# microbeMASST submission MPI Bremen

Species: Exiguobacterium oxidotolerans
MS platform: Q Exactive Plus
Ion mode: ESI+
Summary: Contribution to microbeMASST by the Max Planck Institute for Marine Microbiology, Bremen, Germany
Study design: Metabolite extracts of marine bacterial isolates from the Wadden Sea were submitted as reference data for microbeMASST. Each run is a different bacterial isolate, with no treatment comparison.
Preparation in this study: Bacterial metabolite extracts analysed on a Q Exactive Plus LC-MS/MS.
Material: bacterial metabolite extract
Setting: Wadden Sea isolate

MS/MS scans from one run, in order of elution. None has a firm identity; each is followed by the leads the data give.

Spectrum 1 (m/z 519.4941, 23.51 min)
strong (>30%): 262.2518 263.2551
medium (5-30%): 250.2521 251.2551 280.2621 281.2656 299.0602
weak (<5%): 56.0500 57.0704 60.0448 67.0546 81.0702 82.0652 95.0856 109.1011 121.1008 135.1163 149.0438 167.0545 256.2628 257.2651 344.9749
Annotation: Composition C34H64NO2+; not identified further. The selected precursor is its M+1 isotope peak.

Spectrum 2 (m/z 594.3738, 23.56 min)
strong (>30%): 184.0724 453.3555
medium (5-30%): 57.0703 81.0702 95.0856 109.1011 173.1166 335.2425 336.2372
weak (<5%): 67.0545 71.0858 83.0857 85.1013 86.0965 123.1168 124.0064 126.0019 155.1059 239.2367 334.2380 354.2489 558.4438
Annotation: Best ion formula, uncertain: C29H57NO9P+. Likely class: Glycerophospholipids. Estimated probability 0.78.

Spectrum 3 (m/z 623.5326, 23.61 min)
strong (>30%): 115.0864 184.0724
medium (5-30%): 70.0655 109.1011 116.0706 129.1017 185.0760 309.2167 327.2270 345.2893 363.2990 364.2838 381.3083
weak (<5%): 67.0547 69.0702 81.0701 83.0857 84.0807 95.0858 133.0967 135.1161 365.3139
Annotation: Low-mass fragments fit 129.1017 C6H13N2O+, 115.0864 C5H11N2O+, 70.0655 C4H8N+. Often a marker: 70.0655 (proline immonium); isomers are possible.

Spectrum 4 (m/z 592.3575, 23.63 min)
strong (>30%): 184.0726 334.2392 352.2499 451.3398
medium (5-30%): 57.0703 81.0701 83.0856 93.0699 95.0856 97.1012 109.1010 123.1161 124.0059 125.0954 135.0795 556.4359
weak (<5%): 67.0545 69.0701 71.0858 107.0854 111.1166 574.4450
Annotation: Losses from the precursor: C2H8NO4P to 451.3398. Best ion formula, uncertain: C29H55NO9P+. A better scan would help confirm this.

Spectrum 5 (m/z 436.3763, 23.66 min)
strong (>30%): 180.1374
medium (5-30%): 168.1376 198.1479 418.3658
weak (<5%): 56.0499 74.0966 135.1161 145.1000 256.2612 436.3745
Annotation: Probably Cer 27:3;O2, C27H49NO3, as [M+H]+. Estimated probability 0.80.

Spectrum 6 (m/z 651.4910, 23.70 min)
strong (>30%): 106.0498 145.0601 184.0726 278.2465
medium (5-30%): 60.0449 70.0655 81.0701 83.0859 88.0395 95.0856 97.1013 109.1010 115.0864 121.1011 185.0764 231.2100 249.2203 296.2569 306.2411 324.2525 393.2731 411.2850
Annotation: Low-mass fragments fit 145.0601 C5H9N2O3+, 115.0864 C5H11N2O+, 106.0498 C3H8NO3+.

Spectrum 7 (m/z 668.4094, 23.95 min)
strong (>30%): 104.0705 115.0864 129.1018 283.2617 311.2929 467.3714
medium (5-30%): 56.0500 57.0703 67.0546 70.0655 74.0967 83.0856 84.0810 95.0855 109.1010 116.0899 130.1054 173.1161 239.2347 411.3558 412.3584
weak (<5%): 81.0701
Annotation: Low-mass fragments fit 129.1018 C6H13N2O+, 115.0864 C5H11N2O+, 104.0705 C4H10NO2+.

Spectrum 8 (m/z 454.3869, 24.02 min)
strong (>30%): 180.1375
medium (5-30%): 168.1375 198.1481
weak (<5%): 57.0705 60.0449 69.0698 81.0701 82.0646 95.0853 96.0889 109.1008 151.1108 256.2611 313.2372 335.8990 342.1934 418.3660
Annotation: Peaks explained: 198.1481 C11H20NO2+, 180.1375 C11H18NO+, 168.1375 C10H18NO+. Best ion formula, uncertain: C27H52NO4+. Estimated probability 0.89.

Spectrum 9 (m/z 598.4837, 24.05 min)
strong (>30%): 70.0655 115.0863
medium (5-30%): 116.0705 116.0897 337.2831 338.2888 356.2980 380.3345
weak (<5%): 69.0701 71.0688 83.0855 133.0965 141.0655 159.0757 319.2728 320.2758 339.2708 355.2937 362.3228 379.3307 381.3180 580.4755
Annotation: Low-mass fragments fit 116.0705 C5H10NO2+, 115.0863 C5H11N2O+, 70.0655 C4H8N+. Often a marker: 70.0655 (proline immonium); isomers are possible.

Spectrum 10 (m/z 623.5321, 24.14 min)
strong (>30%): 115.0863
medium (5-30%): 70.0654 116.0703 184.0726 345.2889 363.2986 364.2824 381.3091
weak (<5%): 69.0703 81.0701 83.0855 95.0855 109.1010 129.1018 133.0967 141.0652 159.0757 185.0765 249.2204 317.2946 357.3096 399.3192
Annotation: C37H71N2O5+; most likely C37H70N2O5 as [M+H]+. No structure assigned. Likely class: Carboxylic acids and derivatives. Estimated probability 0.99.
Candidates for C37H70N2O5 [M+H]+, with the chance of each: CCCCCCCC=CC(CCCCCCC(=O)NC(CCCN)C(=O)O)OC(=O)CCCCCCCCCCCCCC: 0.16; CCCCCCC=CCCCCCCCC(=O)OC(CCCCCCCC)CCCCCCC(=O)NC(CCCN)C(=O)O: 0.06; CCCCCCCCC=CCCCC(CCCCCCCC(=O)NC(CCCN)C(=O)O)OC(=O)CCCCCCCCC: 0.05; not listed: 0.73

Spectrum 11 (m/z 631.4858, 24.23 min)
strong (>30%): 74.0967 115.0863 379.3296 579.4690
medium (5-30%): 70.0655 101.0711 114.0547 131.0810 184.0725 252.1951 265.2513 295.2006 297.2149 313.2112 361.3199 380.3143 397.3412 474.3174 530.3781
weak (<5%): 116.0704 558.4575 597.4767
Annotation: Low-mass fragments fit 115.0863 C5H11N2O+, 74.0967 C4H12N+, 70.0655 C4H8N+. Often a marker: 70.0655 (proline immonium); isomers are possible. Candidate ion formulas, none certain: C34H67N2O8+ (score 0.38, explains 82%).

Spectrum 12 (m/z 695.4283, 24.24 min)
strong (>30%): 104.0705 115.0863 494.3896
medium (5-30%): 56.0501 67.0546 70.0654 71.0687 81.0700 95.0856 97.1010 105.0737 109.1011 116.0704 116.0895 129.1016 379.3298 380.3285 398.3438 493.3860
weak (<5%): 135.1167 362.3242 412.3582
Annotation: Low-mass fragments fit 115.0863 C5H11N2O+, 104.0705 C4H10NO2+, 70.0654 C4H8N+. Often a marker: 70.0654 (proline immonium); isomers are possible.

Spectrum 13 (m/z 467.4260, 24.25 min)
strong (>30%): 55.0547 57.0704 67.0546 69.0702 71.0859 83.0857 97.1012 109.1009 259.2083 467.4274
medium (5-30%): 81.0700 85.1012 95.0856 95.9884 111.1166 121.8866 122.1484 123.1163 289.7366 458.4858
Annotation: Low-mass fragments fit 97.1012 C7H13+, 83.0857 C6H11+, 69.0702 C5H9+. Candidate ion formulas, none certain: C30H59OS+ (score 0.45, explains 81%).

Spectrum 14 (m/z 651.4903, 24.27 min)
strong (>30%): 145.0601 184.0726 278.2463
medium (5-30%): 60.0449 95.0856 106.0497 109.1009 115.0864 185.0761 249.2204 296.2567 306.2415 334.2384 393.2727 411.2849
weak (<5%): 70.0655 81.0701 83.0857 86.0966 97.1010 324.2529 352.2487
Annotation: Low-mass fragments fit 145.0601 C5H9N2O3+, 115.0864 C5H11N2O+, 106.0497 C3H8NO3+.

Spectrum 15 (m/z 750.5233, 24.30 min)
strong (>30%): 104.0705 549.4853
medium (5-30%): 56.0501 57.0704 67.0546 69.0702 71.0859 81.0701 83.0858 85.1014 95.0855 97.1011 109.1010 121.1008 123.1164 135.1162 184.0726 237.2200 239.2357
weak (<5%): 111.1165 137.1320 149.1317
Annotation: A weak lead: PS 33:0, C39H76NO10P, [M+H]+. Estimated probability 0.51.

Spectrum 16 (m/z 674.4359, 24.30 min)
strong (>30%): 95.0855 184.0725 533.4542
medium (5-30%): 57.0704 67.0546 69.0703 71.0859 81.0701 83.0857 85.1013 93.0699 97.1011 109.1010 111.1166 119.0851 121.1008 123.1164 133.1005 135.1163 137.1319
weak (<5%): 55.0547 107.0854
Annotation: Low-mass fragments fit 109.1010 C8H13+, 95.0855 C7H11+, 81.0701 C6H9+. Candidate ion formulas, none certain: C35H65NO9P+ (score 0.56, explains 96%).

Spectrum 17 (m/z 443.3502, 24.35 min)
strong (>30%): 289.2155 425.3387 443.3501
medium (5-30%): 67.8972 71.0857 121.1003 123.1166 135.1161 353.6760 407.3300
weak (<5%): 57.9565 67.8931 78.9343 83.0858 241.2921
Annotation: Losses from the precursor: 2 H2O to 407.3300. C29H47O3+; most likely C29H46O3 as [M+H]+. No structure assigned. Estimated probability 0.83.
Candidates for C29H46O3 [M+H]+, with the chance of each: CC1(CO)CCC2(C)CCC3C(=CC(=O)C4C3(C)CCC3C(C)(C)C(O)CCC34C)C2C1: 0.10; not listed: 0.90

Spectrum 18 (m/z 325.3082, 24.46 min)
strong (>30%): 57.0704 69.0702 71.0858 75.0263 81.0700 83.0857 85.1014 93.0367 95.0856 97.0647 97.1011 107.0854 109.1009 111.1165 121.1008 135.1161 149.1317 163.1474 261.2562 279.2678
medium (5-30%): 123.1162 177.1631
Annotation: Losses from the precursor: C2H6O to 279.2678. Fragments: 135.1161 C10H15+, 97.1011 C7H13+, 83.0857 C6H11+, 69.0702 C5H9+. Best ion formula, uncertain: C21H41O2+. Estimated probability 0.67.

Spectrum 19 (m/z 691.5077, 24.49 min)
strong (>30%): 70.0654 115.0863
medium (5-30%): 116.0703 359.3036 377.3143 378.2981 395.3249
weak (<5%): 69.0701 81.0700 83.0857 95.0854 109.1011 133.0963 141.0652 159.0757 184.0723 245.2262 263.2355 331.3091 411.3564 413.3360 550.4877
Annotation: Low-mass fragments fit 116.0703 C5H10NO2+, 115.0863 C5H11N2O+, 70.0654 C4H8N+. Often a marker: 70.0654 (proline immonium); isomers are possible. Candidate ion formulas, none certain: C37H67N6O6+ (score 0.13, explains 100%).

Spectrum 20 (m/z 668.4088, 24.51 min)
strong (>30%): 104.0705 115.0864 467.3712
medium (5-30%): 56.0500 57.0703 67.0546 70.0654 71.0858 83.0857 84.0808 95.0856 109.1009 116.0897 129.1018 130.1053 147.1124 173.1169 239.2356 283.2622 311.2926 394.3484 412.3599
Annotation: Low-mass fragments fit 129.1018 C6H13N2O+, 115.0864 C5H11N2O+, 104.0705 C4H10NO2+. Candidate ion formulas, none certain: C34H58N3O10+ (score 0.13, explains 86%).

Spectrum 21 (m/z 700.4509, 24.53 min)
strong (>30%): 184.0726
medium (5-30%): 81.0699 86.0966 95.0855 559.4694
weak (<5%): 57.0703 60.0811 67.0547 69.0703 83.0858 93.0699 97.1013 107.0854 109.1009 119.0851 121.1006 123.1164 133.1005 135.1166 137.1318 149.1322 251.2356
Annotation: Main product ions: 559.4694 C36H63O4+, 184.0726 C5H15NO4P+, 95.0855 C7H11+, 81.0699 C6H9+. Probably PS O-31:4, C37H66NO9P, as [M+H]+. Estimated probability 0.77.

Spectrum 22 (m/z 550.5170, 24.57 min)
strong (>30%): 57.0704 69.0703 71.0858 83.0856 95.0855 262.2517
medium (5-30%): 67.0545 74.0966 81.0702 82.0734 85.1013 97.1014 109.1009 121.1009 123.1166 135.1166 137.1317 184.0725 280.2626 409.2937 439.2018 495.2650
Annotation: Fragments: 262.2517 C18H32N+, 95.0855 C7H11+. Probably Cer 35:2;O2, C35H67NO3, as [M+H]+. Estimated probability 0.72.
